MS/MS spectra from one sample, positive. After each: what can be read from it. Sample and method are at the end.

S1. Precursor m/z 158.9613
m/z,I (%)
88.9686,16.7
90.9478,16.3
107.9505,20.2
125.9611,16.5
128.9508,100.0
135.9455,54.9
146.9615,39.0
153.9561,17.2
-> Reads as inorganic or metal-containing ion. Observed at 116 s.

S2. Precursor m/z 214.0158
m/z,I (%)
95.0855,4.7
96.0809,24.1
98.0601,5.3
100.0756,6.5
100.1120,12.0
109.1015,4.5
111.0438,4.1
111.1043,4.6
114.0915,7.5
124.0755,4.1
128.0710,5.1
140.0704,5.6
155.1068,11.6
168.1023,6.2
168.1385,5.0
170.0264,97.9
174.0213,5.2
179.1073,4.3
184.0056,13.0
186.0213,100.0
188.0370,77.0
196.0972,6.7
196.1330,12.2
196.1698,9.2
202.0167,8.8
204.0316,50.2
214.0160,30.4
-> Reads as iron adduct ion (FeC7H12NO3+). Observed at 166 s.

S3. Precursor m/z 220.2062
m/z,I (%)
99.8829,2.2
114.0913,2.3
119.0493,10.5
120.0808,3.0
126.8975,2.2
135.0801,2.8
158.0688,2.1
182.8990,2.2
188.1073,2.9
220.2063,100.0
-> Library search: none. No formula scored well. Low-mass fragments fit 120.0808 C8H10N+. Possible markers: 120.0808 (phenylalanine immonium). Observed at 477 s.

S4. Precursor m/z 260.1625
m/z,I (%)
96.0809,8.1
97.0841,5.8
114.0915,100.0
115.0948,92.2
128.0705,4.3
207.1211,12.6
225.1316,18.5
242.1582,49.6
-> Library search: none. No formula scored well. Low-mass fragments fit 114.0915 C6H12NO+, 96.0809 C6H10N+. Observed at 177 s.

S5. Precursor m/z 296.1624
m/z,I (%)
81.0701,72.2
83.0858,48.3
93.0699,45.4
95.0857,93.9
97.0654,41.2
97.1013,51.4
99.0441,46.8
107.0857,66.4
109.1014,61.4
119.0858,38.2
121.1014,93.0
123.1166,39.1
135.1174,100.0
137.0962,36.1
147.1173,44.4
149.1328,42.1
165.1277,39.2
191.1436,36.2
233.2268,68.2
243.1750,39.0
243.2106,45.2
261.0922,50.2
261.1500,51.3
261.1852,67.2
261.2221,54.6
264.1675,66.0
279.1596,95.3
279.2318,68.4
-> Likely formula C14H27NO3 ([M+K]+, ion C14H27KNO3+). Another ion of the same compound would help confirm this. Observed at 554 s.

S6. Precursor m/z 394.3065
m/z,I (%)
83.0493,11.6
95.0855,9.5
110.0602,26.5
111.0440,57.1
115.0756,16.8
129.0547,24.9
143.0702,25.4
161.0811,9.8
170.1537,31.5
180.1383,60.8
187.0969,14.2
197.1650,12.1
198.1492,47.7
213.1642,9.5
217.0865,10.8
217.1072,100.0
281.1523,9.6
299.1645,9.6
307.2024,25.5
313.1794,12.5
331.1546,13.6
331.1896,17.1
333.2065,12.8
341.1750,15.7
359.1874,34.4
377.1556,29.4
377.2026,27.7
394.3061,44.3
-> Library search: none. No formula scored well. Low-mass fragments fit 170.1537 C10H20NO+, 161.0811 C7H13O4+, 143.0702 C7H11O3+, 129.0547 C6H9O3+, 115.0756 C6H11O2+, 111.0440 C6H7O2+, 110.0602 C6H8NO+, 83.0493 C5H7O+. Observed at 443 s.

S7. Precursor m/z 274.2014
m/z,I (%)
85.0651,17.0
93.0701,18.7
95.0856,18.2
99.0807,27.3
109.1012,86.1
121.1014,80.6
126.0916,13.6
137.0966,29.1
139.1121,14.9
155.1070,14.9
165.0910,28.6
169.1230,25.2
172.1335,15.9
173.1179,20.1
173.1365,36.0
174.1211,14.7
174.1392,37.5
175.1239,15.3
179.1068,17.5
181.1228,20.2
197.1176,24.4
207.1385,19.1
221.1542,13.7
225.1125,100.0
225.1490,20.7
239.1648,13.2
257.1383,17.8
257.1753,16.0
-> Fragments: 197.1176 C11H17O3+, 169.1230 C10H17O2+, 137.0966 C9H13O+, 121.1014 C9H13+, 109.1012 C8H13+, 99.0807 C6H11O+. Likely formula C14H24O4 ([M+NH4]+, ion C14H28NO4+). Observed at 486 s.

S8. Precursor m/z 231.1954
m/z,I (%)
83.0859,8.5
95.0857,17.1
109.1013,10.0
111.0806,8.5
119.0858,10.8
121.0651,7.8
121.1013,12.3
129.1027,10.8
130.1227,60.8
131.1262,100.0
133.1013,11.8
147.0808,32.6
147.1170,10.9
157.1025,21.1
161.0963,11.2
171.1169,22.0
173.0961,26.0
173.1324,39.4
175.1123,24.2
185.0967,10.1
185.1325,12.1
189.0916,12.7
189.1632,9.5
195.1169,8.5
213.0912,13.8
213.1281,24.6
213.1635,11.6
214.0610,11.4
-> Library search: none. No formula scored well. Low-mass fragments fit 83.0859 C6H11+. Observed at 496 s.

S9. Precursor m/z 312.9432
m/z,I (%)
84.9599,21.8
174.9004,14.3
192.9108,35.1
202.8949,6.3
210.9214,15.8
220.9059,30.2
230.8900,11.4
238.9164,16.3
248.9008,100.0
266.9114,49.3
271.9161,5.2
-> Reads as inorganic or metal-containing ion. Observed at 789 s.

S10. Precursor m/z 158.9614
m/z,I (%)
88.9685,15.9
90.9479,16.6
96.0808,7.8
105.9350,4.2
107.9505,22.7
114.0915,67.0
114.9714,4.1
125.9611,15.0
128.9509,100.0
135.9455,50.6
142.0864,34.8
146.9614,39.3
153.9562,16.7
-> Reads as inorganic or metal-containing ion. Observed at 73 s.

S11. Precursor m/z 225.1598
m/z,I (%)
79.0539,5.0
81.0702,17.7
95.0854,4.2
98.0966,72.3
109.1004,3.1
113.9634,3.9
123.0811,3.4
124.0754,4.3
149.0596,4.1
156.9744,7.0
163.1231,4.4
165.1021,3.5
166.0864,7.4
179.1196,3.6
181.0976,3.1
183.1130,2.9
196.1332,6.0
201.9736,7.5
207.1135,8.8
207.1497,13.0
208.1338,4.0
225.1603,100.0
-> The ion is C12H21N2O2+. A better scan would help confirm this. Observed at 71 s.

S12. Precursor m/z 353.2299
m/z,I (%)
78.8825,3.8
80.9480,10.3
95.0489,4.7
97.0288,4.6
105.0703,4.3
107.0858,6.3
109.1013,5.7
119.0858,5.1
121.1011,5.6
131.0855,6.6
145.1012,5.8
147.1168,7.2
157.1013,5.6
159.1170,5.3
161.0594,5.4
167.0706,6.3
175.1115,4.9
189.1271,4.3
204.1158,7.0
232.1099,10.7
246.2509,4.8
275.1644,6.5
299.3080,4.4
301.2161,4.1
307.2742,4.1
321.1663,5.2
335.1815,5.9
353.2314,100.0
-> Likely formula C18H34O5 ([M+Na]+, ion C18H34NaO5+). Another ion of the same compound would help confirm this. Observed at 495 s.

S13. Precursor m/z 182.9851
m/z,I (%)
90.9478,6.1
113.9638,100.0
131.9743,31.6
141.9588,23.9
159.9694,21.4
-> Reads as inorganic or metal-containing ion. Observed at 114 s.

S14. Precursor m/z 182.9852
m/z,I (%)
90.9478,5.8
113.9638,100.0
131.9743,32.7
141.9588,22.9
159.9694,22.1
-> Reads as inorganic or metal-containing ion. Observed at 59 s.

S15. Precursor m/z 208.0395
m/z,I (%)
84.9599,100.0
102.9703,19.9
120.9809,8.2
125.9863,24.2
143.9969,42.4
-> Reads as calcium adduct ion (CaC7H10N3O2+). Observed at 791 s.

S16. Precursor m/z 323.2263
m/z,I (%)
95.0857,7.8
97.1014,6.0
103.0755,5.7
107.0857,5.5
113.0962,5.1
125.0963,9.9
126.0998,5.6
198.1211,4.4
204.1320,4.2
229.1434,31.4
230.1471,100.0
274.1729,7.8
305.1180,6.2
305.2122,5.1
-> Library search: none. No formula scored well. Low-mass fragments fit 113.0962 C7H13O+, 107.0857 C8H11+, 103.0755 C5H11O2+, 97.1014 C7H13+, 95.0857 C7H11+. Observed at 548 s.

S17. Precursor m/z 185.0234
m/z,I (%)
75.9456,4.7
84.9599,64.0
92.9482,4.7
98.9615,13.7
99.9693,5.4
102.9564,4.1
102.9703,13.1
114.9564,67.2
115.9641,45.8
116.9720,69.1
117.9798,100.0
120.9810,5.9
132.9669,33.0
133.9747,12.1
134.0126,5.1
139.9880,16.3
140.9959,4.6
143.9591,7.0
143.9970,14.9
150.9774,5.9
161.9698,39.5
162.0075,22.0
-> Reads as inorganic or metal-containing ion. Observed at 790 s.

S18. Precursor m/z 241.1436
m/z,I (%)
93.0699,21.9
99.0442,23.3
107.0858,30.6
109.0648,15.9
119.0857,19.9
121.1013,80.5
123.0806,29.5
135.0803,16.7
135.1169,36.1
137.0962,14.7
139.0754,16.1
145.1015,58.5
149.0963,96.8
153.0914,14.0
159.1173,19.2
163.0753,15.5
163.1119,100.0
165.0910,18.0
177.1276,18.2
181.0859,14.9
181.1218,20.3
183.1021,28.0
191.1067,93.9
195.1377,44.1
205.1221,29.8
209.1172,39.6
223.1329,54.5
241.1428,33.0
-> Assigned ions: 223.1329 C13H19O3+, 191.1067 C12H15O2+, 163.1119 C11H15O+, 149.0963 C10H13O+, 145.1015 C11H13+, 121.1013 C9H13+. Likely formula C13H20O4 ([M+H]+, ion C13H21O4+). Observed at 335 s.

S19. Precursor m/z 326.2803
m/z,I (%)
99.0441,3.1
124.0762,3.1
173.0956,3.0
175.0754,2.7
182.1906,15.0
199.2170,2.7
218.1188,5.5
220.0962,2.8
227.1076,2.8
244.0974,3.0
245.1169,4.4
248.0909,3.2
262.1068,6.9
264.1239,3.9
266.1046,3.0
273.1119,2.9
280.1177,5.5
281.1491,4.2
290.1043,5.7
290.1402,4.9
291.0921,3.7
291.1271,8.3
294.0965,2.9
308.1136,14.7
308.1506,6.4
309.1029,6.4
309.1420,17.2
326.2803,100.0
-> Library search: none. No formula scored well. Low-mass fragments fit 124.0762 C7H10NO+, 99.0441 C5H7O2+. Observed at 192 s.

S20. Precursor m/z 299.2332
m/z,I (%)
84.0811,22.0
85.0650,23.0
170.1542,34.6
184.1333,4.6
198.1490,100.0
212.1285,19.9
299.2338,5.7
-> Likely formula C16H30N2O3 ([M+H]+, ion C16H31N2O3+). Observed at 358 s.

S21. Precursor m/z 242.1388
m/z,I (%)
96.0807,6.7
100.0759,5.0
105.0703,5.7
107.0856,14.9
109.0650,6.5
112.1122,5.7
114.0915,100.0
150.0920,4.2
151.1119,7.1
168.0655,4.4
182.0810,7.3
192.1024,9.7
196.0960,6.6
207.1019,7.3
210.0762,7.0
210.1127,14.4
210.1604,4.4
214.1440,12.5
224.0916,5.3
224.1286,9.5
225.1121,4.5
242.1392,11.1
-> The ion is C12H20NO4+. A better scan would help confirm this. Observed at 222 s.

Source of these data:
Source given for the study: environmental samples
MS platform: Q Exactive
Sample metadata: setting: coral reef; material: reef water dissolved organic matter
Dataset: Moorea2021 Diel PearlJam Recharge
Tags: Coral reefs, DOM
Repository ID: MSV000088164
